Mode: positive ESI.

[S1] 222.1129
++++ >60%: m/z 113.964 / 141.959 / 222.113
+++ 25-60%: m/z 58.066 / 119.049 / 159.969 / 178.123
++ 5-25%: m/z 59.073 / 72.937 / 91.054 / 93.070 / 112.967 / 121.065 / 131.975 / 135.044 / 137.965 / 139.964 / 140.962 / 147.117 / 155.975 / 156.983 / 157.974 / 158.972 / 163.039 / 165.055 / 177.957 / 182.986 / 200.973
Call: Best ion formula, uncertain: C12H16NO3+. RT = 364 s

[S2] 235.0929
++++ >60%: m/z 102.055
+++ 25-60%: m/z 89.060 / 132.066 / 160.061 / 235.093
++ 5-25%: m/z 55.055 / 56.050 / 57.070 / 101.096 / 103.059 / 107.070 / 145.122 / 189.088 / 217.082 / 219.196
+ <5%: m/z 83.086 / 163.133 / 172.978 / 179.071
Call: [M+H]+ of C8H14N2O6; best candidate, uncertain: Ethylenediaminetriacetic acid, O=C(O)CNCCN(CC(=O)O)CC(=O)O. RT = 364 s.
Peaks: 55.055: C4H7+ loss of C4H8N2O6; 56.050: C3H6N+ loss of C5H9NO6; 57.070: C4H9+ loss of C4H6N2O6; 89.060: C4H9O2+ loss of C4H6N2O4; 101.096: C6H13O+ loss of C2H2N2O5; 102.055: C4H8NO2+ loss of C4H7NO4; 107.070: C4H11O3+ loss of C4H4N2O3; 132.066: C5H10NO3+ loss of C3H5NO3; 160.061: C6H10NO4+ loss of C2H5NO2; 189.088: C7H13N2O4+ loss of CH2O2; 217.082: C8H13N2O5+ loss of H2O; 235.093: precursor
Candidates for C8H14N2O6 [M+H]+, with the chance of each: Ethylenediaminetriacetic acid, O=C(O)CNCCN(CC(=O)O)CC(=O)O, p=0.60; CC(=NCCN(CC(=O)O)CC(=O)O)OO, p=0.05; something else, p=0.35

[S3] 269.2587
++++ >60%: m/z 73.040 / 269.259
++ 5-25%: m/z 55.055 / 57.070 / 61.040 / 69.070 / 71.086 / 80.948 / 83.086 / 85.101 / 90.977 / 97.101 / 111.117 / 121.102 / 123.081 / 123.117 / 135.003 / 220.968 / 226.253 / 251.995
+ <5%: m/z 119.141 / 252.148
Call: Best ion formula, uncertain: C16H33N2O+. RT = 365 s.
Peaks: 55.055: C4H7+; 57.070: C4H9+; 69.070: C5H9+; 71.086: C5H11+ loss of C11H22N2O; 73.040: C2H5N2O+ loss of C14H28; 83.086: C6H11+ loss of C10H22N2O; 85.101: C6H13+ loss of C10H20N2O; 97.101: C7H13+ loss of C9H20N2O; 111.117: C8H15+ loss of C8H18N2O; 121.102: C9H13+ loss of C7H20N2O; 123.081: C8H11O+ loss of C8H22N2; 123.117: C9H15+ loss of C7H18N2O; 226.253: C15H32N+ loss of HNCO; 269.259: precursor

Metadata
Organism: Rattus norvegicus
Mass spectrometer: Q Exactive
Sample metadata: sex: female
Study: Nicotine Feeding Response Metabolomics
